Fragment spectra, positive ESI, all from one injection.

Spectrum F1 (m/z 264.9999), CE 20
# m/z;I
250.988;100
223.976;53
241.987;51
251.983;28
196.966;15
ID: Reads as inorganic or metal-containing ion. Retention 2013 s.

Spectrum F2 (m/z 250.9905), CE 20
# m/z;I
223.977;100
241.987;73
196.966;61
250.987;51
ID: Reads as inorganic or metal-containing ion. Retention 2015 s.

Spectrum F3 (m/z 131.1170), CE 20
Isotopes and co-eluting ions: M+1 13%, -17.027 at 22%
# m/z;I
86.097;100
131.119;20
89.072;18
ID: Mass differences fit CH3NO to 86.097. Likely formula C6H14N2O ([M+H]+, ion C6H15N2O+). A better scan would help confirm this. Retention 2018 s.
Ranked candidates for C6H14N2O [M+H]+: 2-(ethylamino)butanamide, CCNC(CC)C(N)=O, p=0.07; 2-[ethyl(methyl)amino]propanamide, CCN(C)C(C)C(N)=O, p=0.06; isoleucinamide, CCC(C)C(N)C(N)=O, p=0.06; CC(C)CC(N)C(N)=O, p=0.04; something else, p=0.77

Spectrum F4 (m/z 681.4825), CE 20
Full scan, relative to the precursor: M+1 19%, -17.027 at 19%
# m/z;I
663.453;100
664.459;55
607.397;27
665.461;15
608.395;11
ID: Mass differences fit NH3 to 664.459. Formula candidates: C36H65N4O8+, score 0.20. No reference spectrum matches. Retention 2021 s.

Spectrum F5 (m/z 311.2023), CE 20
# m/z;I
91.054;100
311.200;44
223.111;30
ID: Ion formula C21H27O2+; adduct and structure open. Retention 2024 s.

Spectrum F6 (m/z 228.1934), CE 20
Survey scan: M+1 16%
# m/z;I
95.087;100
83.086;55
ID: Ion formula C13H26NO2+; adduct and structure open. Retention 2033 s.

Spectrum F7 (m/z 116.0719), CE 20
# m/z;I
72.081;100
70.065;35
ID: Mass differences fit CO2 to 72.081. Tentatively Proline, O=C(O)C1CCCN1 (C5H9NO2, [M+H]+). A better scan would help confirm this. Retention 2036 s.
Ranked candidates for C5H9NO2 [M+H]+: Proline, O=C(O)C1CCCN1, p=0.61; Allylglycine, C=CCC(N)C(=O)O, p=0.04; something else, p=0.35

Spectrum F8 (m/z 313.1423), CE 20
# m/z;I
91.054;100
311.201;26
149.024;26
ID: [M+H]+ of C19H20O4; probably Benzyl butyl phthalate, CCCCOC(=O)c1ccccc1C(=O)OCc1ccccc1 or a near isomer. Class: Benzene and substituted derivatives. A better scan would help confirm this. Retention 2037 s.
Ranked candidates for C19H20O4 [M+H]+: Benzyl butyl phthalate, CCCCOC(=O)c1ccccc1C(=O)OCc1ccccc1, p=0.83; something else, p=0.17

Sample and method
Source: Homo sapiens
MS platform: Bruker Impact II QqTOF
Sample: clinical group: compensated NAFLD-related cirrhosis; material: serum; method: HILIC; SeQuant ZIC-pHILIC Column; Bruker Impact II QqTOF; chromatography: HILIC; SeQuant ZIC-pHILIC Column
Title: Cirrhosis-related metabolomics study
Accession: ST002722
